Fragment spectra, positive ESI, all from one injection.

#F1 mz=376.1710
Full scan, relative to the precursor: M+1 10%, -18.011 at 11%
++++ (50-100%)	84.0442 [C4H6NO+]	86.0962 [C5H12N+]
+++ (20-50%)	72.0808 [C4H10N+]	102.0550 [C4H8NO2+]
++ (5-20%)	201.1228 [C9H17N2O3+]	70.0287 [C3H4NO+]	84.0810 [C5H10N+]	247.1302	227.0627	263.0865 [C9H15N2O7+]
-> [M+H]+ of C15H25N3O8; a weak lead is Asp-Leu-Glu, CC(C)CC(NC(=O)C(N)CC(=O)O)C(=O)NC(CCC(=O)O)C(=O)O or something close to it. (p = 0.53). It comes off at 10.8 min. Collision energy 50.
Chance of each structure for C15H25N3O8 [M+H]+: Leu-Asp-Glu, CC(C)CC(N)C(=O)NC(CC(=O)O)C(=O)NC(CCC(=O)O)C(=O)O: 14%; Leu-Glu-Asp, CC(C)CC(N)C(=O)NC(CCC(=O)O)C(=O)NC(CC(=O)O)C(=O)O: 4%; Asp-Leu-Glu, CC(C)CC(NC(=O)C(N)CC(=O)O)C(=O)NC(CCC(=O)O)C(=O)O: 4%; not listed: 78%

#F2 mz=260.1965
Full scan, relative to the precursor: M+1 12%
++++ (50-100%)	84.0806 [C5H10N+]
+++ (20-50%)	85.0839
++ (5-20%)	86.0875
+ (0-5%)	56.0495 [C3H6N+]
-> [M+H]+ of C12H25N3O3; a weak lead is H-Lys-Leu-OH, CC(C)CC(NC(=O)C(N)CCCCN)C(=O)O or something close to it. (p = 0.60). It comes off at 10.8 min. Collision energy 50.

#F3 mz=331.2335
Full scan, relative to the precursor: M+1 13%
++++ (50-100%)	84.0807 [C5H10N+]
+++ (20-50%)	129.1021 [C6H13N2O+]
++ (5-20%)	86.0963 [C5H12N+]	197.1648 [C11H21N2O+]
-> [M+H]+ of C15H30N4O4; a weak lead is Lys-Ala-Leu, CC(C)CC(NC(=O)C(C)NC(=O)C(N)CCCCN)C(=O)O or something close to it. (p = 0.52). It comes off at 10.8 min. Collision energy 50.
Chance of each structure for C15H30N4O4 [M+H]+: Lys-Ala-Ile, CCC(C)C(NC(=O)C(C)NC(=O)C(N)CCCCN)C(=O)O: 30%; Lys-Ala-Leu, CC(C)CC(NC(=O)C(C)NC(=O)C(N)CCCCN)C(=O)O: 12%; Lys-Ile-Ala, CCC(C)C(NC(=O)C(N)CCCCN)C(=O)NC(C)C(=O)O: 5%; not listed: 53%

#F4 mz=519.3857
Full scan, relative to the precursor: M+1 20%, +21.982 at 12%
++++ (50-100%)	84.0807 [C5H10N+]	70.0650 [C4H8N+]	181.9612	179.1160
-> Likely H-Lys-Leu-OH, CC(C)CC(NC(=O)C(N)CCCCN)C(=O)O or a close isomer (C12H25N3O3, [2M+H]+). Another ion of the same compound would help confirm this. (p = 0.79). It comes off at 10.8 min. Collision energy 50.

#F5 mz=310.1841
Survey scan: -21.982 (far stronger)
++++ (50-100%)	179.0902 [C6H12N4NaO+]	250.1522 [C11H21N3NaO2+]	310.1836 [C12H25N5NaO3+ precursor]
+++ (20-50%)	94.9264	58.0166	180.0748 [C6H11N3NaO2+]	181.0652
-> C12H25N5NaO3+; most likely C12H25N5O3 as [M+Na]+. No structure assigned. Class: Carboxylic acids and derivatives. This scan alone may not settle the call. (p = 0.91). It comes off at 10.8 min. Collision energy 50.

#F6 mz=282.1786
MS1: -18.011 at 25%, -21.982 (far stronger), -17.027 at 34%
++++ (50-100%)	282.1790 [C12H25N3NaO3+ precursor]	169.0943 [C6H14N2NaO2+]	151.0846 [C6H12N2NaO+]
+++ (20-50%)	94.1195
-> [M+Na]+ of C12H25N3O3; a weak lead is H-Lys-Leu-OH, CC(C)CC(NC(=O)C(N)CCCCN)C(=O)O or something close to it. Another ion of the same compound would help confirm this. (p = 0.54). It comes off at 10.8 min. Collision energy 50.

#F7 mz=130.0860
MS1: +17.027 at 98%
++++ (50-100%)	84.0442 [C4H6NO+]	84.0806 [C5H10N+]
++ (5-20%)	130.0860 [C6H12NO2+ precursor]	56.0495 [C3H6N+]	70.0649 [C4H8N+]
+ (0-5%)	85.0837
-> Tentatively Pipecolic acid, O=C(O)C1CCCCN1 (C6H11NO2, [M+H]+). (p = 0.70). It comes off at 10.8 min. Collision energy 50.
Chance of each structure for C6H11NO2 [M+H]+: Pipecolic acid, O=C(O)C1CCCCN1: 70%; not listed: 30%

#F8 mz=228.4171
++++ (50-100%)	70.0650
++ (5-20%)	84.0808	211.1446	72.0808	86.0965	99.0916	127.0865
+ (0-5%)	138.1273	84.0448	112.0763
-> No annotation. The spectrum may be mixed. It comes off at 10.8 min. Collision energy 50.

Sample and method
Sample origin: Escherichia coli
Instrument: Thermo Orbitrap Exploris 240
Material: culture supernatant
Strain: clinical isolate
Dose: 4x MIC
Time: 2 h
Project: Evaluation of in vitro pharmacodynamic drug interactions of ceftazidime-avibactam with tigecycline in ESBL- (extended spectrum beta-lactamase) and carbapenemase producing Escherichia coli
